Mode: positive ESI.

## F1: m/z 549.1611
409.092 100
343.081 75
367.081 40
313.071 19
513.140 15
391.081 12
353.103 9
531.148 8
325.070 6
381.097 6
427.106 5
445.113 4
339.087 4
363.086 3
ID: Ion C26H29O13+, likely [M+H]+ of C26H28O13; structure open. Class: Flavonoids. Estimated probability 0.99. tR 5.1 min.
Peak formulas, by exact mass: 313.071 = C17H13O6+ | 325.070 = C18H13O6+ | 343.081 = C18H15O7+ | 353.103 = C20H17O6+ | 367.081 = C20H15O7+ | 381.097 = C21H17O7+ | 445.113 = C22H21O10+ | 513.140 = C26H25O11+ | 531.148 = C26H27O12+

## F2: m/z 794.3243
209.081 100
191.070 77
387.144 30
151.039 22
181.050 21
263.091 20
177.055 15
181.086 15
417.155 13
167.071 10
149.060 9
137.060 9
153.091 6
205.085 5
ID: Tentatively COc1cc(C(O)C(CO)Oc2c(OC)cc(C3OC(c4cc(OC)c(O)c(OC)c4)C4COCC34)cc2OC)ccc1OC1OC(CO)C(O)C(O)C1O or a related isomer (C38H48O17, [M+NH4]+). Class: Lignan glycosides. Estimated probability 0.52. tR 5.0 min.
Peak formulas, by exact mass: 137.060 = C8H9O2+ | 149.060 = C9H9O2+ | 151.039 = C8H7O3+ | 153.091 = C9H13O2+ | 167.071 = C9H11O3+ | 177.055 = C10H9O3+ | 181.050 = C9H9O4+ | 181.086 = C10H13O3+ | 191.070 = C11H11O3+ | 205.085 = C12H13O3+ | 209.081 = C11H13O4+ | 263.091 = C14H15O5+ | 387.144 = C21H23O7+ | 417.155 = C22H25O8+

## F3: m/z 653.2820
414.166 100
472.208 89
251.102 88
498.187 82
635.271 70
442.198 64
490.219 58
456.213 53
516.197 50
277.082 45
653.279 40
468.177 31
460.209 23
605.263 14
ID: Ion formula probably C33H41N4O10+. Another ion of the same compound would help confirm this. Estimated probability 0.61. tR 5.1 min.
Peak formulas, by exact mass: 251.102 = C12H15N2O4+ | 277.082 = C13H13N2O5+ | 414.166 = C21H24N3O6+ | 442.198 = C23H28N3O6+ | 456.213 = C24H30N3O6+ | 460.209 = C23H30N3O7+ | 468.177 = C24H26N3O7+ | 472.208 = C24H30N3O7+ | 490.219 = C24H32N3O8+ | 498.187 = C25H28N3O8+ | 516.197 = C25H30N3O9+ | 605.263 = C32H37N4O8+ | 635.271 = C33H39N4O9+ | 653.279 = C33H41N4O10+ precursor

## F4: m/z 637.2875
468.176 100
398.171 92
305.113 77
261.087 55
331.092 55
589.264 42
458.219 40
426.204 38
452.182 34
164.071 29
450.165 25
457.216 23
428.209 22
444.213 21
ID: Ion C33H41N4O9+, likely [M+H]+ of C33H40N4O9; structure open. This scan alone may not settle the call. Estimated probability 0.74. tR 5.1 min.
Peak formulas, by exact mass: 164.071 = C9H10NO2+ | 261.087 = C13H13N2O4+ | 305.113 = C15H17N2O5+ | 331.092 = C16H15N2O6+ | 398.171 = C21H24N3O5+ | 426.204 = C23H28N3O5+ | 444.213 = C23H30N3O6+ | 450.165 = C24H24N3O6+ | 452.182 = C24H26N3O6+ | 457.216 = C31H27N3O+• | 458.219 = C25H32NO7+ | 468.176 = C24H26N3O7+ | 589.264 = C32H37N4O7+

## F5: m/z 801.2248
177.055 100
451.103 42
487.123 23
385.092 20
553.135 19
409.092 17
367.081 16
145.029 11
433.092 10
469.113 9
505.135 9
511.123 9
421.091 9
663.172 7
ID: Tentatively COc1cc(C=CC(=O)OC2C(c3c(O)c(C4OC(CO)C(O)C(O)C4O)c(O)c4c(=O)cc(-c5ccc(O)c(OC)c5)oc34)OC(CO)C(O)C2O)ccc1O or a related isomer (C38H40O19, [M+H]+). Class: Flavonoids. Estimated probability 0.52. tR 5.0 min.
Peak formulas, by exact mass: 145.029 = C9H5O2+ | 177.055 = C10H9O3+ | 367.081 = C20H15O7+ | 385.092 = C20H17O8+ | 409.092 = C22H17O8+ | 421.091 = C23H17O8+ | 433.092 = C24H17O8+ | 451.103 = C24H19O9+ | 469.113 = C24H21O10+ | 487.123 = C24H23O11+ | 505.135 = C24H25O12+ | 511.123 = C26H23O11+ | 553.135 = C28H25O12+ | 663.172 = C34H31O14+
Possible structures for C38H40O19 [M+H]+ (probability): COc1cc(C=CC(=O)OC2C(c3c(O)c(C4OC(CO)C(O)C(O)C4O)c(O)c4c(=O)cc(-c5ccc(O)c(OC)c5)oc34)OC(CO)C(O)C2O)ccc1O: 0.18 | COc1cc(C=CC(=O)OC2C(c3c(O)c(C4OC(CO)C(O)C(O)C4O)c4oc(-c5ccc(O)c(OC)c5)cc(=O)c4c3O)OC(CO)C(O)C2O)ccc1O: 0.14 | none of these: 0.68

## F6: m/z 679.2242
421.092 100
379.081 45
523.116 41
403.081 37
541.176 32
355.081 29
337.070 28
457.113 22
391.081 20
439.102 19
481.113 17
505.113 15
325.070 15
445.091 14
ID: Ion formula probably C32H39O16+. This scan alone may not settle the call. Some main peaks are unassigned, so the spectrum may be mixed. tR 5.1 min.

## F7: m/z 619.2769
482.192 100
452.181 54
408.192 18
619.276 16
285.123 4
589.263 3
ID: Ion C33H39N4O8+, likely [M+H]+ of C33H38N4O8; structure open. Estimated probability 0.75. tR 5.2 min.
Peak formulas, by exact mass: 285.123 = C16H17N2O3+ | 408.192 = C23H26N3O4+ | 452.181 = C24H26N3O6+ | 482.192 = C25H28N3O7+ | 619.276 = C33H39N4O8+ precursor

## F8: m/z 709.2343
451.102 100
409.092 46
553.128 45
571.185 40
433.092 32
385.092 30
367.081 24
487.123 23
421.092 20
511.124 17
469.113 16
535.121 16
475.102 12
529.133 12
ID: Ion formula C33H41O17+; adduct and structure open. This scan alone may not settle the call. Some main peaks are unassigned, so the spectrum may be mixed. tR 5.2 min.

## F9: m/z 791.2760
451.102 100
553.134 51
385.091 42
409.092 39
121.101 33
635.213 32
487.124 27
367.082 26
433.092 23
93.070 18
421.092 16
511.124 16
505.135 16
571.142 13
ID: By mass alone: 121.101 C9H13+, 93.070 C7H9+. No confident formula. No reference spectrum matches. tR 5.2 min.

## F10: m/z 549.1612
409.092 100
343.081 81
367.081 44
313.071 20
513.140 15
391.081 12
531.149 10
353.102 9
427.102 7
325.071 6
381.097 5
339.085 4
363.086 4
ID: Ion C26H29O13+, likely [M+H]+ of C26H28O13; structure open. Class: Flavonoids. Estimated probability 0.99. tR 5.1 min.
Peak formulas, by exact mass: 313.071 = C17H13O6+ | 325.071 = C18H13O6+ | 339.085 = C19H15O6+ | 343.081 = C18H15O7+ | 353.102 = C20H17O6+ | 367.081 = C20H15O7+ | 381.097 = C21H17O7+ | 427.102 = C22H19O9+ | 513.140 = C26H25O11+ | 531.149 = C26H27O12+

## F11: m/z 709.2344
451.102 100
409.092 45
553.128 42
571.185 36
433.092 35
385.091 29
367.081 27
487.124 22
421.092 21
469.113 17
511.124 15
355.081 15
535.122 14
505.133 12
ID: Ion formula C33H41O17+; adduct and structure open. This scan alone may not settle the call. Some main peaks are unassigned, so the spectrum may be mixed. tR 5.1 min.

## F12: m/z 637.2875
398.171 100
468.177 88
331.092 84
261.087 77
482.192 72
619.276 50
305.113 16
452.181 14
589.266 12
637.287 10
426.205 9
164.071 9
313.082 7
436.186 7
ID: Precursor loses H2O to 619.276. Formula candidates: C33H41N4O9+ (100% of fragment height). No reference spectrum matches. tR 5.0 min.

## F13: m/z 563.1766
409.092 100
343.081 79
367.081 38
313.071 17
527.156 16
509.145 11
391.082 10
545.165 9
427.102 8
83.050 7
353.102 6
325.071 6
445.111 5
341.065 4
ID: Ion C27H31O13+, likely [M+H]+ of C27H30O13; structure open. Class: Flavonoids. Estimated probability 0.99. tR 5.1 min.
Peak formulas, by exact mass: 83.050 = C5H7O+ | 313.071 = C17H13O6+ | 325.071 = C18H13O6+ | 343.081 = C18H15O7+ | 353.102 = C20H17O6+ | 367.081 = C20H15O7+ | 427.102 = C22H19O9+ | 445.111 = C22H21O10+ | 509.145 = C27H25O10+ | 527.156 = C27H27O11+ | 545.165 = C27H29O12+

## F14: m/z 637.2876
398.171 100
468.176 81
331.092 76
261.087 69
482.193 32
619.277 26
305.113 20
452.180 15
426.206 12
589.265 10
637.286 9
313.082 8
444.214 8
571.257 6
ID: Precursor loses H2O to 619.277. Formula candidates: C33H41N4O9+ (98% of fragment height). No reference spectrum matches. tR 5.0 min.

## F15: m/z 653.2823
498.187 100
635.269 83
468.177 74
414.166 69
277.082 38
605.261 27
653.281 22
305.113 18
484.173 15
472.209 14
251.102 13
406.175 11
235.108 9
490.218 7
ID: Ion formula probably C33H41N4O10+. Another ion of the same compound would help confirm this. Estimated probability 0.58. tR 5.0 min.
Peak formulas, by exact mass: 235.108 = C12H15N2O3+ | 251.102 = C12H15N2O4+ | 277.082 = C13H13N2O5+ | 305.113 = C15H17N2O5+ | 406.175 = C23H24N3O4+ | 414.166 = C21H24N3O6+ | 468.177 = C24H26N3O7+ | 472.209 = C24H30N3O7+ | 484.173 = C24H26N3O8+ | 490.218 = C24H32N3O8+ | 498.187 = C25H28N3O8+ | 605.261 = C32H37N4O8+ | 635.269 = C33H39N4O9+ | 653.281 = C33H41N4O10+ precursor

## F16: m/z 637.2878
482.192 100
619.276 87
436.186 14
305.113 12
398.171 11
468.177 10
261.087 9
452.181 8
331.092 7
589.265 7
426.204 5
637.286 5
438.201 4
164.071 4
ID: Ion C33H41N4O9+, likely [M+H]+ of C33H40N4O9; structure open. This scan alone may not settle the call. Estimated probability 0.72. tR 5.1 min.
Peak formulas, by exact mass: 261.087 = C13H13N2O4+ | 305.113 = C15H17N2O5+ | 331.092 = C16H15N2O6+ | 398.171 = C21H24N3O5+ | 426.204 = C23H28N3O5+ | 436.186 = C24H26N3O5+ | 452.181 = C24H26N3O6+ | 468.177 = C24H26N3O7+ | 482.192 = C25H28N3O7+ | 589.265 = C32H37N4O7+ | 619.276 = C33H39N4O8+ | 637.286 = C33H41N4O9+ precursor

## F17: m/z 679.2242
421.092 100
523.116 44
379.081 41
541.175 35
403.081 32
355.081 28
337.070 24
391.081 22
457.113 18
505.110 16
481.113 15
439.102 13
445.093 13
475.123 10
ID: Ion formula probably C32H39O16+. This scan alone may not settle the call. Some main peaks are unassigned, so the spectrum may be mixed. tR 5.1 min.

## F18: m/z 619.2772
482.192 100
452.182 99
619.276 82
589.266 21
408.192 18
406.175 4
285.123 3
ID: Ion C33H39N4O8+, likely [M+H]+ of C33H38N4O8; structure open. Estimated probability 0.75. tR 5.1 min.
Peak formulas, by exact mass: 406.175 = C23H24N3O4+ | 408.192 = C23H26N3O4+ | 452.182 = C24H26N3O6+ | 482.192 = C25H28N3O7+ | 589.266 = C32H37N4O7+ | 619.276 = C33H39N4O8+ precursor

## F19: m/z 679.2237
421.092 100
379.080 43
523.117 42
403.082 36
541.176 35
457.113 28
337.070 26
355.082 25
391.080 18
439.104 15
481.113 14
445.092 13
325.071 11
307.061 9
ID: Ion formula probably C32H39O16+. This scan alone may not settle the call. Some main peaks are unassigned, so the spectrum may be mixed. tR 5.1 min.

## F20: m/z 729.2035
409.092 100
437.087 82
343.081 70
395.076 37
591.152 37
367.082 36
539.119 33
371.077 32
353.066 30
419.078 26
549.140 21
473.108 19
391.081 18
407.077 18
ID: Ion C33H38NaO17+, likely [M+Na]+ of C33H38O17; structure open. Another ion of the same compound would help confirm this. Estimated probability 0.87. tR 5.1 min.
Peak formulas, by exact mass: 343.081 = C18H15O7+ | 353.066 = C19H13O7+ | 367.082 = C20H15O7+ | 371.077 = C19H15O8+ | 407.077 = C22H15O8+ | 549.140 = C27H26NaO11+

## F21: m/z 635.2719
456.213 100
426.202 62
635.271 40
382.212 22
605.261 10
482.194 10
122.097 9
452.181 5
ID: Ion formula probably C33H39N4O9+. This scan alone may not settle the call. Estimated probability 0.76. tR 5.1 min.
Peak formulas, by exact mass: 122.097 = C8H12N+ | 382.212 = C22H28N3O3+ | 426.202 = C23H28N3O5+ | 452.181 = C24H26N3O6+ | 456.213 = C24H30N3O6+ | 482.194 = C25H28N3O7+ | 605.261 = C32H37N4O8+ | 635.271 = C33H39N4O9+ precursor

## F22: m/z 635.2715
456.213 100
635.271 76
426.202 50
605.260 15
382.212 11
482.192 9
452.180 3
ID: Ion formula probably C33H39N4O9+. This scan alone may not settle the call. Estimated probability 0.75. tR 5.1 min.
Peak formulas, by exact mass: 382.212 = C22H28N3O3+ | 426.202 = C23H28N3O5+ | 456.213 = C24H30N3O6+ | 482.192 = C25H28N3O7+ | 605.260 = C32H37N4O8+ | 635.271 = C33H39N4O9+ precursor

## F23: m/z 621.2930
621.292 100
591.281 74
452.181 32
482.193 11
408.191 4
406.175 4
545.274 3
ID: Ion C32H45O12+, likely [M+H]+ of C32H44O12; structure open. This scan alone may not settle the call. Estimated probability 0.73. tR 5.1 min.
Peak formulas, by exact mass: 591.281 = C31H43O11+ | 621.292 = C32H45O12+ precursor
Possible structures for C32H44O12 [M+H]+ (probability): Lanceotoxin A, CC(=O)OC12CCC3C(CCC4(C)C(c5ccc(=O)oc5)CCC34O)C1(C=O)CCC(OC(=O)C(O)C(O)C(O)C(C)O)C2: 0.06 | CC(=O)OC1C(O)C(CO)OC(OC2CCC3(C=O)C4CCC5(C)C(c6ccc(=O)oc6)CCC5(O)C4CCC3(O)C2)C1O (in silico): 0.04 | none of these: 0.90

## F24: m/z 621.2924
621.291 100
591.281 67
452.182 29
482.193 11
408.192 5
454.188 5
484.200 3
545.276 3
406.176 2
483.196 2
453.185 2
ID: Ion C32H45O12+, likely [M+H]+ of C32H44O12; structure open. Class: Steroids and steroid derivatives. This scan alone may not settle the call. Estimated probability 0.89. tR 5.1 min.
Peak formulas, by exact mass: 545.276 = C30H41O9+ | 591.281 = C31H43O11+ | 621.291 = C32H45O12+ precursor
Possible structures for C32H44O12 [M+H]+ (probability): Lanceotoxin A, CC(=O)OC12CCC3C(CCC4(C)C(c5ccc(=O)oc5)CCC34O)C1(C=O)CCC(OC(=O)C(O)C(O)C(O)C(C)O)C2: 0.08 | CC(=O)OC1C(O)C(CO)OC(OC2CCC3(C=O)C4CCC5(C)C(c6ccc(=O)oc6)CCC5(O)C4CCC3(O)C2)C1O (in silico): 0.05 | none of these: 0.87

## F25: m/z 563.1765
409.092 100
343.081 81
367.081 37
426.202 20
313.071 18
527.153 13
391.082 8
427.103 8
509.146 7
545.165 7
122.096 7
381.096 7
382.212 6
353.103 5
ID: Ion C27H31O13+, likely [M+H]+ of C27H30O13; structure open. Class: Flavonoids. Estimated probability 0.98. tR 5.2 min.
Peak formulas, by exact mass: 313.071 = C17H13O6+ | 343.081 = C18H15O7+ | 353.103 = C20H17O6+ | 367.081 = C20H15O7+ | 381.096 = C21H17O7+ | 427.103 = C22H19O9+ | 509.146 = C27H25O10+ | 527.153 = C27H27O11+ | 545.165 = C27H29O12+

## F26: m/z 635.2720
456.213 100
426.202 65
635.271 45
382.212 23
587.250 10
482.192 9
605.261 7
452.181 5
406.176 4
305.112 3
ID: Ion formula probably C33H39N4O9+. This scan alone may not settle the call. Estimated probability 0.76. tR 5.1 min.
Peak formulas, by exact mass: 382.212 = C22H28N3O3+ | 406.176 = C23H24N3O4+ | 426.202 = C23H28N3O5+ | 452.181 = C24H26N3O6+ | 456.213 = C24H30N3O6+ | 482.192 = C25H28N3O7+ | 587.250 = C32H35N4O7+ | 605.261 = C32H37N4O8+ | 635.271 = C33H39N4O9+ precursor

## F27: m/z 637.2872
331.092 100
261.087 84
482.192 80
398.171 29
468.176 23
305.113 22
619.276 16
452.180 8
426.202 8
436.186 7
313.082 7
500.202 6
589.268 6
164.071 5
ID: Ion formula probably C33H41N4O9+. This scan alone may not settle the call. Estimated probability 0.79. tR 5.2 min.
Peak formulas, by exact mass: 164.071 = C9H10NO2+ | 261.087 = C13H13N2O4+ | 305.113 = C15H17N2O5+ | 313.082 = C16H13N2O5+ | 331.092 = C16H15N2O6+ | 398.171 = C21H24N3O5+ | 426.202 = C23H28N3O5+ | 436.186 = C24H26N3O5+ | 452.180 = C24H26N3O6+ | 468.176 = C24H26N3O7+ | 482.192 = C25H28N3O7+ | 500.202 = C25H30N3O8+ | 589.268 = C32H37N4O7+ | 619.276 = C33H39N4O8+

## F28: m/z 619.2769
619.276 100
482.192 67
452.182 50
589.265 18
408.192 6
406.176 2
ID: Ion C33H39N4O8+, likely [M+H]+ of C33H38N4O8; structure open. Estimated probability 0.75. tR 5.1 min.
Peak formulas, by exact mass: 408.192 = C23H26N3O4+ | 452.182 = C24H26N3O6+ | 482.192 = C25H28N3O7+ | 589.265 = C32H37N4O7+ | 619.276 = C33H39N4O8+ precursor

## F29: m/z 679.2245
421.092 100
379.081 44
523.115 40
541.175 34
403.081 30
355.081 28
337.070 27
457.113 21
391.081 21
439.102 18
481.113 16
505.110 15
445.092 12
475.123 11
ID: Ion formula probably C32H39O16+. This scan alone may not settle the call. Some main peaks are unassigned, so the spectrum may be mixed. tR 5.1 min.

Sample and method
Sample origin: Welwitschia mirabilis
Instrument: Orbitrap Fusion
Study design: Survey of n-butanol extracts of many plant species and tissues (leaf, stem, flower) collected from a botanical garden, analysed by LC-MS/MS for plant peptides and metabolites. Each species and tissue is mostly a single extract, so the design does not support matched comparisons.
Setting: botanical garden, adult live plants
Material: leaf
Project: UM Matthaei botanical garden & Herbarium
